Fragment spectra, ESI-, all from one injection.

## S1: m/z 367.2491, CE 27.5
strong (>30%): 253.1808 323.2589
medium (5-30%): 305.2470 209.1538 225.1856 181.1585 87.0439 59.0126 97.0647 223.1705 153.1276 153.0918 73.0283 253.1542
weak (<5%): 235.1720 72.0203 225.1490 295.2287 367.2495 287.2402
The ion is C21H35O5-.

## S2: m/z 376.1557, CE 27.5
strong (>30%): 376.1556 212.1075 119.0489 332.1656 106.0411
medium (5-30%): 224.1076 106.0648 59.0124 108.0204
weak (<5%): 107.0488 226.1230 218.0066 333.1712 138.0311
Small ions: 108.0204 C4H2N3O-, 106.0411 C5H4N3-.

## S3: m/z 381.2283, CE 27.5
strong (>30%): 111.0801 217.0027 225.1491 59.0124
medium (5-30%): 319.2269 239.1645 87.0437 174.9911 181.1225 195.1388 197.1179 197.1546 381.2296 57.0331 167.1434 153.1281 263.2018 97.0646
The ion is C21H33O6-.

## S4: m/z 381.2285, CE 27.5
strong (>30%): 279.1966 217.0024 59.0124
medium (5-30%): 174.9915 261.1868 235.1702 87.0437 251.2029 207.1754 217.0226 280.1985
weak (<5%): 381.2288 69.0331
Tentative composition C21H33O6-.

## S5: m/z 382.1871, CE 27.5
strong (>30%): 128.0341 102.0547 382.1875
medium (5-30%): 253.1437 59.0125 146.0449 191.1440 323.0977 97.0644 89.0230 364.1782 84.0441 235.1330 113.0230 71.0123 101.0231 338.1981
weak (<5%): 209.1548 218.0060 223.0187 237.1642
The ion is C19H28NO7-.

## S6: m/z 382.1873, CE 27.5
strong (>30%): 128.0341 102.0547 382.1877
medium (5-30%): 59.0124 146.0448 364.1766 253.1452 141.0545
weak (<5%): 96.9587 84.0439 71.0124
C19H28NO7-; most likely C19H29NO7 as [M-H]-. No structure assigned.

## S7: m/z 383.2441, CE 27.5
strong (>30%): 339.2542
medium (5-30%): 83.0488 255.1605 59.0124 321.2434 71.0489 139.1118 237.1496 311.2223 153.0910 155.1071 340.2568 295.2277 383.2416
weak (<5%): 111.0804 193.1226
C21H35O6-; most likely C21H36O6 as [M-H]-. No structure assigned.
Candidates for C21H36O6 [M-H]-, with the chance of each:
CC1C(=O)OC(CCCCCCCCCCCCCCC(=O)O)C1C(=O)O (19%)
something else (81%)
Annotated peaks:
237.1496 = C14H21O3-
255.1605 = C14H23O4-
321.2434 = C20H33O3- loss of CH2O3
339.2542 = C20H35O4- loss of CO2
383.2416 = precursor

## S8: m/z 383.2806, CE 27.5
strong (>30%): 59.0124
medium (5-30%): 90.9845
C22H39O5-; most likely C22H40O5 as [M-H]-. No structure assigned.

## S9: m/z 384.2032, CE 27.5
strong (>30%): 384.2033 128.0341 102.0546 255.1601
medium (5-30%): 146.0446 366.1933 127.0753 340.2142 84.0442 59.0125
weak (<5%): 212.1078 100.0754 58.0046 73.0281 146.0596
Losses from the precursor: H2O to 366.1933, CO2 to 340.2142.

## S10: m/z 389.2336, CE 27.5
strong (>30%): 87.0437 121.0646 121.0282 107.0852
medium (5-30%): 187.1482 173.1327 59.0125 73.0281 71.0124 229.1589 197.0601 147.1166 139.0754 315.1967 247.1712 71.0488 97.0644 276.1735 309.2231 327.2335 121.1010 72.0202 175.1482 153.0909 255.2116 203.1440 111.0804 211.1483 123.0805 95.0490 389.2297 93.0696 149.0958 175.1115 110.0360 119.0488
Tentative composition C23H33O5-.

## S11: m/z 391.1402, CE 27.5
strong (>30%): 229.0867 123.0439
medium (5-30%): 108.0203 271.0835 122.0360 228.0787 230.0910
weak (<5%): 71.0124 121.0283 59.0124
Tentatively OCC1OC(Oc2ccc(CCc3cc(O)cc(O)c3)cc2)C(O)C(O)C1O or a related isomer (C20H24O8, [M-H]-). Class: Stilbenes.
Annotated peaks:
229.0867 = C14H13O3-
271.0835 = C12H15O7-

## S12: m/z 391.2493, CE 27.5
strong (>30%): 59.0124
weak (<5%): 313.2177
The ion is C23H35O5-.

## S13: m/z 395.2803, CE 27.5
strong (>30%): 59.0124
C23H39O5-; most likely C23H40O5 as [M-H]-. No structure assigned.

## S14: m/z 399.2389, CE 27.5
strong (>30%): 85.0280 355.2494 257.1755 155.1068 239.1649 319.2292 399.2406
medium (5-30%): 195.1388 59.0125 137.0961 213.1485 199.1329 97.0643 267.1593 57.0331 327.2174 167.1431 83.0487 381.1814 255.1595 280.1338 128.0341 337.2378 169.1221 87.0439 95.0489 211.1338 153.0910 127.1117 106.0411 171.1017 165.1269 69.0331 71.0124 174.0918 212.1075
The ion is C21H35O7-.

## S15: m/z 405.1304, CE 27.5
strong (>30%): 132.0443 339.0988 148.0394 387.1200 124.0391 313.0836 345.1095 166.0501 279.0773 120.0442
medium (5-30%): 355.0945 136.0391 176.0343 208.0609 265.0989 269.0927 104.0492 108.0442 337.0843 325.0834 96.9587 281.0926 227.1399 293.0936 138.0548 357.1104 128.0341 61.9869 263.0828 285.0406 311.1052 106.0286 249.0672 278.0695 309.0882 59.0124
Losses from the precursor: H2O to 387.1200, C2H4O2 to 345.1095.

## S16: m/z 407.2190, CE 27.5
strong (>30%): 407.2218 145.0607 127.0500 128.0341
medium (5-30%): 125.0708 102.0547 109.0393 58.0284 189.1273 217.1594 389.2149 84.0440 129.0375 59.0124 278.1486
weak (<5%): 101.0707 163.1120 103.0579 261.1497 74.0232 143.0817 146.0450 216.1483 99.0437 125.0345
C21H31N2O6-; most likely C21H32N2O6 as [M-H]-. No structure assigned.

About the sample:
Study organism: Marchantia polymorpha
Mass spectrometer: Q Exactive
Title: Reference metabolome of Marchantia polymorpha, several tissues, redundant spectra removed
